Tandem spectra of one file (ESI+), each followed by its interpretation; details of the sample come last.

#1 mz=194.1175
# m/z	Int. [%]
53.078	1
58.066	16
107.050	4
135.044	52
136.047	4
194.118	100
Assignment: Precursor loses C3H9N to 135.044. Tentatively (4-carboxyphenyl)methyl-trimethylazanium, C[N+](C)(C)Cc1ccc(C(=O)O)cc1 (C11H16NO2, [M]+). Estimated probability 0.58. RT = 0.0 min.
Possible structures for C11H16NO2 [M]+ (probability): (4-carboxyphenyl)methyl-trimethylazanium, C[N+](C)(C)Cc1ccc(C(=O)O)cc1 (0.58); (3-carboxyphenyl)methyl-trimethylazanium, C[N+](C)(C)Cc1cccc(C(=O)O)c1 (0.06); other (0.36)

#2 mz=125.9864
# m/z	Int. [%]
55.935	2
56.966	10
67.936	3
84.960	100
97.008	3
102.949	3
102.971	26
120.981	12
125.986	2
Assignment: Reads as calcium adduct ion (CaC3H4NO2+). Estimated probability 0.65. RT = 0.1 min

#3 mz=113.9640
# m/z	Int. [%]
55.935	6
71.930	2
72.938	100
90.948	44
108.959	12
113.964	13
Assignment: Likely inorganic or metal-containing ion. Estimated probability 0.80. RT = 0.1 min

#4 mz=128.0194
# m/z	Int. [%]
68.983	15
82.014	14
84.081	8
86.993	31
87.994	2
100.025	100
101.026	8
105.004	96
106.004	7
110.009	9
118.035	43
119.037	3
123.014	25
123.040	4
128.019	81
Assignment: Reads as magnesium adduct ion (MgC3H6NO3+). Estimated probability 0.73. RT = 0.2 min

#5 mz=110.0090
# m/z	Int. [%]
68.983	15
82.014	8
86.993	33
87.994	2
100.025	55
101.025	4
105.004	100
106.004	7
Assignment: Reads as magnesium adduct ion (MgC3H4NO2+). Estimated probability 0.96. RT = 0.2 min

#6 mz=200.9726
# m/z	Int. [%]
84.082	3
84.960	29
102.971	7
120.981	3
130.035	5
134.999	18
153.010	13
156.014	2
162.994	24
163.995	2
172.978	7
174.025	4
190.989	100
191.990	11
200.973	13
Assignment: Reads as magnesium adduct ion (MgC8H3NO2S+). Estimated probability 0.62. RT = 0.2 min

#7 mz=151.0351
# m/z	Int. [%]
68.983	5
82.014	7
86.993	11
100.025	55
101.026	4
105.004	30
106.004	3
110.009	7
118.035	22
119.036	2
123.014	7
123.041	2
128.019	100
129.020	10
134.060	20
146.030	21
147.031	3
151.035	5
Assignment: Reads as magnesium adduct ion (MgC5H7N2O2+). Estimated probability 0.79. RT = 0.2 min

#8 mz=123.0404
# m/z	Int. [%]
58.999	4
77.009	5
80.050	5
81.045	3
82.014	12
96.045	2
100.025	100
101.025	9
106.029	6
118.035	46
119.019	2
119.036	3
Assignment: Reads as magnesium adduct ion (MgC4H7N2O+). Estimated probability 0.89. RT = 0.2 min

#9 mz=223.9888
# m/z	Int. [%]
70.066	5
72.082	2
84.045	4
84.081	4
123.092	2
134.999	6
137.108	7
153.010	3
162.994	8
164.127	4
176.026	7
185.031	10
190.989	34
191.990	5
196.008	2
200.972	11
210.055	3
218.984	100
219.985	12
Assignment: Likely metal adduct ion. Estimated probability 0.58. RT = 0.2 min

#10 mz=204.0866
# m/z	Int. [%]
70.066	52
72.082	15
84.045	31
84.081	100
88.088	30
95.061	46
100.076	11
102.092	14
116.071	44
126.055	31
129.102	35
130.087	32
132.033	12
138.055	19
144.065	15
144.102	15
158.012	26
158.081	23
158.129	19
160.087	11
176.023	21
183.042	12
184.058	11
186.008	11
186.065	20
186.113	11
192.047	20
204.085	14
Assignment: Precursor loses CH2O2 to 158.081, C2H4O2 to 144.065, C2H2O3 to 130.087. Likely formula C8H13NO5 ([M+H]+, ion C8H14NO5+). Estimated probability 0.85. RT = 0.3 min

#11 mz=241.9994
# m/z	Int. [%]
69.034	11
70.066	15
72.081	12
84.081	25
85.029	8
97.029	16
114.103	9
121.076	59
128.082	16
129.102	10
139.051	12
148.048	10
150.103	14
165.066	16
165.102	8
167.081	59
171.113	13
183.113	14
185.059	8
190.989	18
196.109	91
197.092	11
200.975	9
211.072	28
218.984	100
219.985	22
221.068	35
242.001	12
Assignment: Likely inorganic or metal-containing ion. A better scan would help confirm this. Estimated probability 0.78. RT = 0.3 min

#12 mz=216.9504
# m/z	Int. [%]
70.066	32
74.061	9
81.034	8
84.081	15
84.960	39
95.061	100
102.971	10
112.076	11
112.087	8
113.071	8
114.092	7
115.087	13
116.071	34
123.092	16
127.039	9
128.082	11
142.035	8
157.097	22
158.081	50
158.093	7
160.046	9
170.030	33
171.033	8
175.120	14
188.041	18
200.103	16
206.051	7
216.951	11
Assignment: Likely inorganic or metal-containing ion. A better scan would help confirm this. Estimated probability 0.78. RT = 0.3 min

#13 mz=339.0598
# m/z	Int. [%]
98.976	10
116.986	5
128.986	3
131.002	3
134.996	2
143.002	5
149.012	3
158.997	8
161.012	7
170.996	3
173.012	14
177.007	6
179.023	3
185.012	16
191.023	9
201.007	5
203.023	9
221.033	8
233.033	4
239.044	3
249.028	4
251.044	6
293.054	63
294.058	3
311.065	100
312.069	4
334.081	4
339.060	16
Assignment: Likely metal adduct ion. Estimated probability 0.72. RT = 0.3 min

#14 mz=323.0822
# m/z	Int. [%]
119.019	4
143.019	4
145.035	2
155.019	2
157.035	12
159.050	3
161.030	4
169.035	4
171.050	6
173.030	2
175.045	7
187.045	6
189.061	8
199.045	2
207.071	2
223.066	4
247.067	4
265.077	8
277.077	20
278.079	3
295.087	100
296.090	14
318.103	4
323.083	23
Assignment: Precursor loses CO to 295.087, CH2O2 to 277.077. RT = 0.3 min

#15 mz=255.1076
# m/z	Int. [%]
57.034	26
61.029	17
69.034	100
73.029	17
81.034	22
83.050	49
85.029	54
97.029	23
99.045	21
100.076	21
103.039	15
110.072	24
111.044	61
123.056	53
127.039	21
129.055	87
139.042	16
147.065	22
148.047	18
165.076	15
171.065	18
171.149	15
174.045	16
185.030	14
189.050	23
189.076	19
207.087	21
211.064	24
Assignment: Low-mass fragments fit 123.056 C6H7N2O+, 110.072 C5H8N3+, 83.050 C5H7O+. RT = 0.3 min

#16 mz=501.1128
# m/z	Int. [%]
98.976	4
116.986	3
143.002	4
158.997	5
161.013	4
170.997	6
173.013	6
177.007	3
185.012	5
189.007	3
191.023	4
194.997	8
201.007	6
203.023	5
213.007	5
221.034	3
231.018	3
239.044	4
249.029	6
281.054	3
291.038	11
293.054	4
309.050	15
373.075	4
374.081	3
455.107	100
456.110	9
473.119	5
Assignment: Likely metal adduct ion. Estimated probability 0.56. RT = 0.3 min

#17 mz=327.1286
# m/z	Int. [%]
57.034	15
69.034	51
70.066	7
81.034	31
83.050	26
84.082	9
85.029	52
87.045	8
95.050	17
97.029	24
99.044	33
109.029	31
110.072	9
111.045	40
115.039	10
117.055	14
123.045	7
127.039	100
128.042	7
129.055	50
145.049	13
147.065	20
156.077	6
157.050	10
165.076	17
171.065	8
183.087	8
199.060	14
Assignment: Precursor loses C6H10O5 to 165.076, C6H12O6 to 147.065. The ion is C12H23O10+. Estimated probability 1.00. RT = 0.4 min.
Possible structures for C12H24O11 [M+H-H2O]+ (probability): maltitol, OCC(O)C(O)C(OC1OC(CO)C(O)C(O)C1O)C(O)CO (0.28); alpha-Galf-(1->2)-Gal-OH, OCC(O)C(O)C(O)C(CO)OC1OC(C(O)CO)C(O)C1O (0.03); other (0.69)

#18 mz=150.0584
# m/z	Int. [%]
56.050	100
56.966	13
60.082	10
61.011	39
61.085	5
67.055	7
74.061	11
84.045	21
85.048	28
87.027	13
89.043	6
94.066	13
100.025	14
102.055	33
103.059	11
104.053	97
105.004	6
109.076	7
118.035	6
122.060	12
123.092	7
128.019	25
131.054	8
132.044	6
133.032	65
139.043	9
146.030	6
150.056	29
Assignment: Precursor loses NH3 to 133.032, CH2O2 to 104.053, CH4S to 102.055. Likely Methionine, CSCCC(N)C(=O)O (C5H11NO2S, [M+H]+). Estimated probability 0.88. RT = 0.4 min.
Possible structures for C5H11NO2S [M+H]+ (probability): Methionine, CSCCC(N)C(=O)O (0.88); other (0.12)

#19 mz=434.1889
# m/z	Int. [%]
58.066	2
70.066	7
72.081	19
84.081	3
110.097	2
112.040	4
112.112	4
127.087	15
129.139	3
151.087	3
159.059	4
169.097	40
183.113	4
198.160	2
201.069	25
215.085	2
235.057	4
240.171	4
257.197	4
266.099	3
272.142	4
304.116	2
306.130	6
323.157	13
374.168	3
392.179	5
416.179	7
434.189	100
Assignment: Precursor loses H2O to 416.179, C2H2O to 392.179. Likely formula C17H31N5O4S2 ([M+H]+, ion C17H32N5O4S2+). Class: Carboxylic acids and derivatives. Estimated probability 0.87. RT = 0.4 min

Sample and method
Sample origin: Rattus norvegicus
MS platform: Q Exactive
Study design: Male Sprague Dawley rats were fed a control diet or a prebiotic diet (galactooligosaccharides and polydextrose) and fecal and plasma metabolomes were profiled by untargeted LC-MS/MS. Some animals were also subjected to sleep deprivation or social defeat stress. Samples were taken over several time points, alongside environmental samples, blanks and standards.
Sample metadata: strain: Sprague Dawley; extract: methanol-water methanol-water (1:1); method: C18 reverse phase, positive mode, Q Exactive; time: time point 3; sleep: sleep deprivation; treatment: prebiotic diet (GOS and polydextrose); latitude and longitude as deposited: 42.06 N, 87.67 W; material: feces
Project: ONR Primary - Stool and Plasma
